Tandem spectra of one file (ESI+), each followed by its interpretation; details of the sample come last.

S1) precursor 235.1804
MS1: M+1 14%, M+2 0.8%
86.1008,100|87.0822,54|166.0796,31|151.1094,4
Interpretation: Ion formula probably C14H23N2O+. Much of the strong signal is not assigned to this ion. Eluted at 4.3 min. CE 35.

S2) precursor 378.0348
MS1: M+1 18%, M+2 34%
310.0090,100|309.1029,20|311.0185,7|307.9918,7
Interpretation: Likely inorganic or metal-containing ion. This scan alone may not settle the call. (p = 0.78). Eluted at 4.3 min. CE 35.

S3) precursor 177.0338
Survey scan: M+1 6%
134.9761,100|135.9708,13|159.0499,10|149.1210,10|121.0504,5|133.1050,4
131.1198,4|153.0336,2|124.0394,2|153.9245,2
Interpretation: Likely inorganic or metal-containing ion. This scan alone may not settle the call. (p = 0.78). Eluted at 4.3 min. CE 35.

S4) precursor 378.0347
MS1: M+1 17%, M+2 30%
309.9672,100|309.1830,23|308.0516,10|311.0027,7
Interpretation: Likely inorganic or metal-containing ion. This scan alone may not settle the call. (p = 0.78). Eluted at 4.3 min. CE 35.

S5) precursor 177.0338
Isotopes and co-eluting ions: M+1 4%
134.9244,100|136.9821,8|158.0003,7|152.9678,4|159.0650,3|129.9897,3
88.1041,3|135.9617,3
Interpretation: Likely inorganic or metal-containing ion. This scan alone may not settle the call. (p = 0.78). Eluted at 4.3 min. CE 35.

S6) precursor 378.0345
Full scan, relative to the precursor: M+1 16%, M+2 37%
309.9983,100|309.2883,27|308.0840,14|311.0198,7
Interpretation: Likely inorganic or metal-containing ion. This scan alone may not settle the call. (p = 0.78). Eluted at 4.3 min. CE 35.

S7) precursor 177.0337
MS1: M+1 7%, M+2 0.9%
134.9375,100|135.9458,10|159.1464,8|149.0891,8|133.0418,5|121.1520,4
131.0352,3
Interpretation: Likely inorganic or metal-containing ion. This scan alone may not settle the call. (p = 0.78). Eluted at 4.4 min. CE 35.

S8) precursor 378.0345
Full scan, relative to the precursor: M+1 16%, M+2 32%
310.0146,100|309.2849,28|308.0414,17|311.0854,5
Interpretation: Likely inorganic or metal-containing ion. This scan alone may not settle the call. (p = 0.78). Eluted at 4.4 min. CE 35.

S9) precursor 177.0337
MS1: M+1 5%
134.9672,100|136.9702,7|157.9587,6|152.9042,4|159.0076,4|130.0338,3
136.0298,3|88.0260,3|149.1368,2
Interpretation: Likely inorganic or metal-containing ion. This scan alone may not settle the call. (p = 0.78). Eluted at 4.4 min. CE 35.

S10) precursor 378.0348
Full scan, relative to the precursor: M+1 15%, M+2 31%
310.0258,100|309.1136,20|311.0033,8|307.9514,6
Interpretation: Likely inorganic or metal-containing ion. This scan alone may not settle the call. (p = 0.78). Eluted at 4.4 min. CE 35.

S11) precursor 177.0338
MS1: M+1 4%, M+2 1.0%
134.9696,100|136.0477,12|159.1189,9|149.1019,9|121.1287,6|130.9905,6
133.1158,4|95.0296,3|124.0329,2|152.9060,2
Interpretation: Likely inorganic or metal-containing ion. This scan alone may not settle the call. (p = 0.78). Eluted at 4.4 min. CE 35.

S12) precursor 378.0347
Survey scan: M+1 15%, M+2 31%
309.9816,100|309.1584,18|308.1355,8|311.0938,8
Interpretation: Likely inorganic or metal-containing ion. This scan alone may not settle the call. (p = 0.78). Eluted at 4.4 min. CE 35.

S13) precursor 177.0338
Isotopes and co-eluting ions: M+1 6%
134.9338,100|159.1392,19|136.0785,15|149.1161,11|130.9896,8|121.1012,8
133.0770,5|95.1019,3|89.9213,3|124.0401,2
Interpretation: Likely inorganic or metal-containing ion. This scan alone may not settle the call. (p = 0.78). Eluted at 4.5 min. CE 35.

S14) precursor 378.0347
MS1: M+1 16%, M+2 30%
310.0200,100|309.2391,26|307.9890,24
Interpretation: Likely inorganic or metal-containing ion. This scan alone may not settle the call. (p = 0.78). Eluted at 4.5 min. CE 35.

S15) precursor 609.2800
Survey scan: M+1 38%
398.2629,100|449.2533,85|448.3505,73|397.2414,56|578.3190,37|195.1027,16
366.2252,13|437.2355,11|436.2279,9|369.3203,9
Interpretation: Ion formula probably C33H41N2O9+. This scan alone may not settle the call. Eluted at 4.5 min. CE 35.

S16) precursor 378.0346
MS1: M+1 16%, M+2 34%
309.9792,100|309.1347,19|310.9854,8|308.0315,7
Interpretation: Likely inorganic or metal-containing ion. (p = 0.80). Eluted at 4.5 min. CE 35.

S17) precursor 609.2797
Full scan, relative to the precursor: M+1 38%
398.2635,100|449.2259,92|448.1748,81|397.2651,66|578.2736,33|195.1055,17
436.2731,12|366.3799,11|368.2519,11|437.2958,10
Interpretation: Ion formula probably C33H41N2O9+. This scan alone may not settle the call. (p = 0.75). Eluted at 4.5 min. CE 35.
Peak assignments: 448.1748 C26H26NO6+ | 397.2651 C28H33N2+

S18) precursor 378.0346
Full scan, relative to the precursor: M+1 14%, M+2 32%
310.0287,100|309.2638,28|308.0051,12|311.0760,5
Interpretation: Likely inorganic or metal-containing ion. This scan alone may not settle the call. (p = 0.78). Eluted at 4.5 min. CE 35.

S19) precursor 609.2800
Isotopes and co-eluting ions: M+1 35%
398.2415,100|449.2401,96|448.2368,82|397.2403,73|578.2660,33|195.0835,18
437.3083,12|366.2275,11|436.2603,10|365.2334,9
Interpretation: [M+H]+ of C33H40N2O9; best candidate, uncertain: Reserpine, COC(=O)C1C2CC3c4[nH]c5cc(OC)ccc5c4CCN3CC2CC(OC(=O)c2cc(OC)c(OC)c(OC)c2)C1OC. This scan alone may not settle the call. (p = 0.58). Eluted at 4.6 min. CE 35.
Chance of each structure for C33H40N2O9 [M+H]+: Reserpine, COC(=O)C1C2CC3c4[nH]c5cc(OC)ccc5c4CCN3CC2CC(OC(=O)c2cc(OC)c(OC)c(OC)c2)C1OC: 0.58 | Methoserpidine, COC(=O)C1C2CC3c4[nH]c5ccc(OC)cc5c4CCN3CC2CC(OC(=O)c2cc(OC)c(OC)c(OC)c2)C1OC: 0.08 | not listed: 0.34
Peak assignments: 366.2275 C20H32NO5+ | 365.2334 C21H33O5+

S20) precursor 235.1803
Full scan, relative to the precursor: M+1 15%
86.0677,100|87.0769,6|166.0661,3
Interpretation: Ion formula probably C14H23N2O+. Much of the strong signal is not assigned to this ion. Eluted at 4.6 min. CE 35.

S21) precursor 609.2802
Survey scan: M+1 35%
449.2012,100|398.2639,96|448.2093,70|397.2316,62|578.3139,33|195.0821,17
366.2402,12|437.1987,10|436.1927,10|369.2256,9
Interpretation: [M+H]+ of C33H40N2O9; best candidate, uncertain: Reserpine, COC(=O)C1C2CC3c4[nH]c5cc(OC)ccc5c4CCN3CC2CC(OC(=O)c2cc(OC)c(OC)c(OC)c2)C1OC. This scan alone may not settle the call. (p = 0.52). Eluted at 4.6 min. CE 35.
Chance of each structure for C33H40N2O9 [M+H]+: Reserpine, COC(=O)C1C2CC3c4[nH]c5cc(OC)ccc5c4CCN3CC2CC(OC(=O)c2cc(OC)c(OC)c(OC)c2)C1OC: 0.52 | Methoserpidine, COC(=O)C1C2CC3c4[nH]c5ccc(OC)cc5c4CCN3CC2CC(OC(=O)c2cc(OC)c(OC)c(OC)c2)C1OC: 0.07 | not listed: 0.41
Peak assignments: 437.1987 C26H29O6+ | 436.1927 C22H30NO8+ | 397.2316 C20H33N2O6+ | 195.0821 C14H11O+

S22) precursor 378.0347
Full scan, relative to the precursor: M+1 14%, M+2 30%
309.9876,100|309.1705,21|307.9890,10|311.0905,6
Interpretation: Likely inorganic or metal-containing ion. This scan alone may not settle the call. (p = 0.78). Eluted at 4.6 min. CE 35.

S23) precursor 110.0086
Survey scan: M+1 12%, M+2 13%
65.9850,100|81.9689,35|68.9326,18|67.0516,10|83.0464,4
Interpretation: Likely inorganic or metal-containing ion. This scan alone may not settle the call. (p = 0.78). Eluted at 4.7 min. CE 35.

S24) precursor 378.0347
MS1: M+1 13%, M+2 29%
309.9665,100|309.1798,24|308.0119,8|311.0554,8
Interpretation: Likely inorganic or metal-containing ion. (p = 0.80). Eluted at 4.7 min. CE 35.

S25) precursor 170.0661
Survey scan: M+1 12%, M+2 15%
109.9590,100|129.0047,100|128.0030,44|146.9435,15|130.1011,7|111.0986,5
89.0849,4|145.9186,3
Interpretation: Reads as magnesium adduct ion (MgC7H11N2Na+). This scan alone may not settle the call. (p = 0.72). Eluted at 4.7 min. CE 35.

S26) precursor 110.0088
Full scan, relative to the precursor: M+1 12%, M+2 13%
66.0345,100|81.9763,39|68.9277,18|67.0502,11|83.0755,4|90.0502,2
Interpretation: Likely inorganic or metal-containing ion. This scan alone may not settle the call. (p = 0.78). Eluted at 4.7 min. CE 35.

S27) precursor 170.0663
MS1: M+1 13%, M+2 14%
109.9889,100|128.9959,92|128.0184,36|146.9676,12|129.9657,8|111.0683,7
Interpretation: Reads as magnesium adduct ion (MgC7H11N2Na+). This scan alone may not settle the call. (p = 0.72). Eluted at 4.7 min. CE 35.

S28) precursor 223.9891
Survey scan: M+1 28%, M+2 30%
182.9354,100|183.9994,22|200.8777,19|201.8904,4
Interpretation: Likely inorganic or metal-containing ion. (p = 0.65). Eluted at 4.7 min. CE 35.

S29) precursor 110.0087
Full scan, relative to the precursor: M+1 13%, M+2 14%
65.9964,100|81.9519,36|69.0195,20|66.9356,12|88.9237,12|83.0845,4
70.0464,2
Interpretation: Likely inorganic or metal-containing ion. This scan alone may not settle the call. (p = 0.78). Eluted at 4.7 min. CE 35.

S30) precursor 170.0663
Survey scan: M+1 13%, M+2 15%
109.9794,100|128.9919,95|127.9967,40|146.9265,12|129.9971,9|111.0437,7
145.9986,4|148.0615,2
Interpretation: Reads as magnesium adduct ion (MgC7H11N2Na+). This scan alone may not settle the call. (p = 0.72). Eluted at 4.7 min. CE 35.

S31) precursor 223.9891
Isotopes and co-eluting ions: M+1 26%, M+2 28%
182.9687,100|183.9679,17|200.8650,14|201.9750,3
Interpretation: Likely inorganic or metal-containing ion. This scan alone may not settle the call. (p = 0.78). Eluted at 4.7 min. CE 35.

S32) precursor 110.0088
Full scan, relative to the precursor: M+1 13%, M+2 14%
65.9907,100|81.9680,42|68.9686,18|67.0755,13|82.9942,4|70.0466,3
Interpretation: Likely inorganic or metal-containing ion. This scan alone may not settle the call. (p = 0.78). Eluted at 4.7 min. CE 35.

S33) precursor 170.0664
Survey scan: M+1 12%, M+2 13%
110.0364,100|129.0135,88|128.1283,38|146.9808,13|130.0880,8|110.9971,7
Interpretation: Reads as magnesium adduct ion (MgC7H11N2Na+). This scan alone may not settle the call. (p = 0.72). Eluted at 4.7 min. CE 35.

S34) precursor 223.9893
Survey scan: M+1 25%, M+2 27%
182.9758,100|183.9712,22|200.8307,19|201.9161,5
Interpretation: Likely inorganic or metal-containing ion. This scan alone may not settle the call. (p = 0.78). Eluted at 4.7 min. CE 35.

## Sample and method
Listed for the study as a whole: Jatropha curcas, blank sample
Acquired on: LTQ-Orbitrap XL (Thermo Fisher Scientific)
This injection: isolate: KDRI2022_SE15_JC0002; organism: Jatropha curcas; dev stage: stage 2; tissue: fruit
Data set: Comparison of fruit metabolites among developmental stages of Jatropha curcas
